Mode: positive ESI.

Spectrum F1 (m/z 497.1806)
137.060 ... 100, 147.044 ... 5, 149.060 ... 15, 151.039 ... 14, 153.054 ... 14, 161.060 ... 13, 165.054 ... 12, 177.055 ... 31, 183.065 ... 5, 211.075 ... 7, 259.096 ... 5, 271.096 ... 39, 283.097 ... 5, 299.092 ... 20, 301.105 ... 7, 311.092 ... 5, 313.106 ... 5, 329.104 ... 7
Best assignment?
Unassigned. It comes off at 9.0 min.

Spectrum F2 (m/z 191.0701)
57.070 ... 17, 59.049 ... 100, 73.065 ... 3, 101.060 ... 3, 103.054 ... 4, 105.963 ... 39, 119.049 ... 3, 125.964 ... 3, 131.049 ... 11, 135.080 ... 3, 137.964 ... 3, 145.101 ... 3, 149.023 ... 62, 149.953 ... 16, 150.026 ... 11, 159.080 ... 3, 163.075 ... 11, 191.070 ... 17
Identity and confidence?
Fragments with one fitting formula: 59.049 C3H7O+, 57.070 C4H9+. It comes off at 9.0 min.

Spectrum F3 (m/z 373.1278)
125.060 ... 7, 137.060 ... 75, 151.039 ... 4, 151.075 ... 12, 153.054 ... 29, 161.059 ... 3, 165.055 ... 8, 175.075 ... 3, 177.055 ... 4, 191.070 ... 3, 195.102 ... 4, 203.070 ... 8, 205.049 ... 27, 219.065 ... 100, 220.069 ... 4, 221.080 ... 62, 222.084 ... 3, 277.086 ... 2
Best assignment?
Unassigned. It comes off at 9.3 min.

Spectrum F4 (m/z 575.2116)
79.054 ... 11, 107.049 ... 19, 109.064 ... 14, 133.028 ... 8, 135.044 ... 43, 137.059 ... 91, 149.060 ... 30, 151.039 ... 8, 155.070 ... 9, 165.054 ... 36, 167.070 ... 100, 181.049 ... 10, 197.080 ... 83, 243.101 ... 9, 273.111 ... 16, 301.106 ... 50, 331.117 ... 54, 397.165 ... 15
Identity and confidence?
No annotation. It comes off at 9.0 min.

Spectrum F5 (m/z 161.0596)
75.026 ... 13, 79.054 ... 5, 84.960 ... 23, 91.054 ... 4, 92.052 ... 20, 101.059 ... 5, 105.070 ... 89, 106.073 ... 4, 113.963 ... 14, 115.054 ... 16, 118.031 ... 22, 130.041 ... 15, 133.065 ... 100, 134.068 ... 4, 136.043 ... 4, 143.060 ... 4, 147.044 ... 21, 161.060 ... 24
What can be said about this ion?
Fragments with one fitting formula: 115.054 C9H7+, 105.070 C8H9+. It comes off at 9.1 min.

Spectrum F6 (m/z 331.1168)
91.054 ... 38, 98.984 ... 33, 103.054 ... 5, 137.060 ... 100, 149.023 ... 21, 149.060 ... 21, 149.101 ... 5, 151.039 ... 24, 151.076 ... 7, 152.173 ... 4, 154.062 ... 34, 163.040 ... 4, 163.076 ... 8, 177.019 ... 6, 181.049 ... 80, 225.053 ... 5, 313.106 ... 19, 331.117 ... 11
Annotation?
Fragments with one fitting formula: 91.054 C7H7+. Commonly read as 91.054 (benzyl or tropylium), though other structures fit. It comes off at 9.3 min.

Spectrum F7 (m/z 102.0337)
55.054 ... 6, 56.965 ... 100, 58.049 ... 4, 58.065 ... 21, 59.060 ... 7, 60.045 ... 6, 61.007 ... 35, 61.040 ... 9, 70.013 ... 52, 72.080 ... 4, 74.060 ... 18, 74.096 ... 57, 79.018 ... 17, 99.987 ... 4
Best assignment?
Unknown. It comes off at 9.0 min.

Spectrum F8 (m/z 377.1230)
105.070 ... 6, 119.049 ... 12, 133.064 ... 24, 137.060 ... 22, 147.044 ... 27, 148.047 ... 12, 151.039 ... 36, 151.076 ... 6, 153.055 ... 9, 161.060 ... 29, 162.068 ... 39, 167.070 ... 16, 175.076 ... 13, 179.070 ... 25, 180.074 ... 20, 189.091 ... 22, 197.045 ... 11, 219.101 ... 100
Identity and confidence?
Fragments with one fitting formula: 105.070 C8H9+. It comes off at 9.1 min.

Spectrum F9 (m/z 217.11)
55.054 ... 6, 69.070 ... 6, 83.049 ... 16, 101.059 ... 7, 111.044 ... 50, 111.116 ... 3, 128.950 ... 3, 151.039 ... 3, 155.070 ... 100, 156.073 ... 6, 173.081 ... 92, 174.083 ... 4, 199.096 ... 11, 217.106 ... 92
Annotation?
Fragments with one fitting formula: 69.070 C5H9+, 55.054 C4H7+. It comes off at 9.0 min.

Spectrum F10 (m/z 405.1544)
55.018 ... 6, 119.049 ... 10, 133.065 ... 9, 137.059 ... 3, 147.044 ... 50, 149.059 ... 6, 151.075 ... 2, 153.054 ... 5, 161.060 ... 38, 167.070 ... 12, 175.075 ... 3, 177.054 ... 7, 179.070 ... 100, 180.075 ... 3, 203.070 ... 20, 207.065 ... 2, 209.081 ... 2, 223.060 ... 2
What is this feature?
Fragments with one fitting formula: 55.018 C3H3O+. It comes off at 9.1 min.

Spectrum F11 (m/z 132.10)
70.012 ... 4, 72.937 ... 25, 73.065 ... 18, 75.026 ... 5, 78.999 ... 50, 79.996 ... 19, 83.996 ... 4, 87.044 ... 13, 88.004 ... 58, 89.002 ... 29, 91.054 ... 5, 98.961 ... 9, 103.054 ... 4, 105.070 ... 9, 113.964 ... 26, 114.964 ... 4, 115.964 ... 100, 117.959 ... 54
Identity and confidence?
Fragments with one fitting formula: 87.044 C4H7O2+. It comes off at 9.1 min.

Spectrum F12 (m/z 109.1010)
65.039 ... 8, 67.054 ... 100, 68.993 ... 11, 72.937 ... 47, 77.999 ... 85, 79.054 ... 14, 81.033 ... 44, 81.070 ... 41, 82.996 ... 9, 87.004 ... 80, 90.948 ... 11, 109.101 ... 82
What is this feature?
Fragments with one fitting formula: 81.070 C6H9+, 79.054 C6H7+, 67.054 C5H7+, 65.039 C5H5+. It comes off at 9.0 min.

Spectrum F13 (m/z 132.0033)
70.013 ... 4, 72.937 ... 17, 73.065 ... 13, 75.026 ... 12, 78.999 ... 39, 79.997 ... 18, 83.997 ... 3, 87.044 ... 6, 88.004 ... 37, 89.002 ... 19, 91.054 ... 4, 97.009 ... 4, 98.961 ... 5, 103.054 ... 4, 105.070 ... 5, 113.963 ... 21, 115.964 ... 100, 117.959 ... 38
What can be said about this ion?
No confident match or formula. It comes off at 9.1 min.

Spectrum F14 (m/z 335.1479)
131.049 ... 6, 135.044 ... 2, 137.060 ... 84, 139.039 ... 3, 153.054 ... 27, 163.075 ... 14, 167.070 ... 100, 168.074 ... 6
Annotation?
No confident match or formula. It comes off at 9.1 min.

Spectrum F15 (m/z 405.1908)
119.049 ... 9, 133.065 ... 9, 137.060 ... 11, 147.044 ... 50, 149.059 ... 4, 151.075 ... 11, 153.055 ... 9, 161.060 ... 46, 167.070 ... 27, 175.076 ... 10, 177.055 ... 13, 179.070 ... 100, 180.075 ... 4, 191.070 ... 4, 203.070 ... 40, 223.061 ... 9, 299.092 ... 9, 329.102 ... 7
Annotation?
Unknown. It comes off at 9.0 min.

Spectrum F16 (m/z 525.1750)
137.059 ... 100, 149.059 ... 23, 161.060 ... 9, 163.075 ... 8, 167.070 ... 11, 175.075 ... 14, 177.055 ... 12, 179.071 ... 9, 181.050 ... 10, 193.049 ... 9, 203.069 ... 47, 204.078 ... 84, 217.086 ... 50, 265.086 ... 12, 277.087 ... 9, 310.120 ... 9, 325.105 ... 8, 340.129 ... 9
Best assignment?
No confident match or formula. It comes off at 9.2 min.

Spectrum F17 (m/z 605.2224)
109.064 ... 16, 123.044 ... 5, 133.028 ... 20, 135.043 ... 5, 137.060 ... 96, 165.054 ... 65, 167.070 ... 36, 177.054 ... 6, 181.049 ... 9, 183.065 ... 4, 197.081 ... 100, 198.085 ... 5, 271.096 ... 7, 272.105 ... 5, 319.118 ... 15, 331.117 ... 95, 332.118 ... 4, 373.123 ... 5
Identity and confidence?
Unassigned. It comes off at 8.9 min.

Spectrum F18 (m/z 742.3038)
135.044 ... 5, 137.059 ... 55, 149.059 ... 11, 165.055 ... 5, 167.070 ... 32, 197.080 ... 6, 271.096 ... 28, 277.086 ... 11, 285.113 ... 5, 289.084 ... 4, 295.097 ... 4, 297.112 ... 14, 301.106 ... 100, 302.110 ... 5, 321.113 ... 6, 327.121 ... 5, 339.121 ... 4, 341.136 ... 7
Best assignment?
No annotation. It comes off at 9.0 min.

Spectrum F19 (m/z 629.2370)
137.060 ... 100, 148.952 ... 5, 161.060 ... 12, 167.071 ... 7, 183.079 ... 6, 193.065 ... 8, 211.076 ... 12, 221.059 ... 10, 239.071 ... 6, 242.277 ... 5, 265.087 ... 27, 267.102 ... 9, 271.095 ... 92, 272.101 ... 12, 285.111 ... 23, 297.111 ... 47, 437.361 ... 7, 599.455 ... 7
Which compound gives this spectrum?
Not annotated. It comes off at 9.1 min.

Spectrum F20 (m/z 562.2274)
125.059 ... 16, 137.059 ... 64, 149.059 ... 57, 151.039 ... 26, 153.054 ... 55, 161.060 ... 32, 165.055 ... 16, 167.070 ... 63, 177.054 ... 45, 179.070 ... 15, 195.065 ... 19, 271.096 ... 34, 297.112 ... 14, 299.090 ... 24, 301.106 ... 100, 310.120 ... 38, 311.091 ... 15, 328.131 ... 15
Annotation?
Unassigned. It comes off at 8.9 min.

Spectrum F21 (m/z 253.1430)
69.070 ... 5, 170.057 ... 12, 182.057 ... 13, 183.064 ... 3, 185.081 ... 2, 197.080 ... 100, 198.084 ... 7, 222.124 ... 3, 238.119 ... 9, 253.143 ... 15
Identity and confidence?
Unassigned. It comes off at 8.8 min.

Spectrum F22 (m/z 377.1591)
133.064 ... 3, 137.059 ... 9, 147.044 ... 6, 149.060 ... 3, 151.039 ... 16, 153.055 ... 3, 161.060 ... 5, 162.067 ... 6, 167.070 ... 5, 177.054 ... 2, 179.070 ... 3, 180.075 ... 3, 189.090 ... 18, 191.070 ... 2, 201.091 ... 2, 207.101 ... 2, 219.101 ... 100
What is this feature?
Not annotated. It comes off at 9.1 min.

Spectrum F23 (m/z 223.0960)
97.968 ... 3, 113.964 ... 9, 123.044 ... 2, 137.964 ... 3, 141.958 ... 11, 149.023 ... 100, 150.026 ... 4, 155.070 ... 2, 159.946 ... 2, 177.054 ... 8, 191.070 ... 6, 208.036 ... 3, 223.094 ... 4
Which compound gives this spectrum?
Unknown. It comes off at 8.8 min.

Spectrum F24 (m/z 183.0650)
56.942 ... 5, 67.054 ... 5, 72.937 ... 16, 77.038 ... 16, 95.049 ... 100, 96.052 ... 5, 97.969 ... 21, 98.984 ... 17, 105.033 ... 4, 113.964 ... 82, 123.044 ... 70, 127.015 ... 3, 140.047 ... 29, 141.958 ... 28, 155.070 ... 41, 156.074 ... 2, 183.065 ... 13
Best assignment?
Fragments with one fitting formula: 77.038 C6H5+. It comes off at 9.1 min.

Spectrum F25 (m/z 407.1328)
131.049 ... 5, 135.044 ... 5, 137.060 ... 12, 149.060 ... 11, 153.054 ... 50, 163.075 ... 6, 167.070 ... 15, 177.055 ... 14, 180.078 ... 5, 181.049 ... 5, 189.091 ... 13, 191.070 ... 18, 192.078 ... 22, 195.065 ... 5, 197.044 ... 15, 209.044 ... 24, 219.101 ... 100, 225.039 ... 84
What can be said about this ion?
No annotation. It comes off at 8.8 min.

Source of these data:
The study covers: Bacteria, Fungi
Instrument: Q Exactive Plus
This injection: material: wood shavings extract; extract: 50% methanol soak; method: reverse phase LC-MS/MS, Q Exactive Plus
Project: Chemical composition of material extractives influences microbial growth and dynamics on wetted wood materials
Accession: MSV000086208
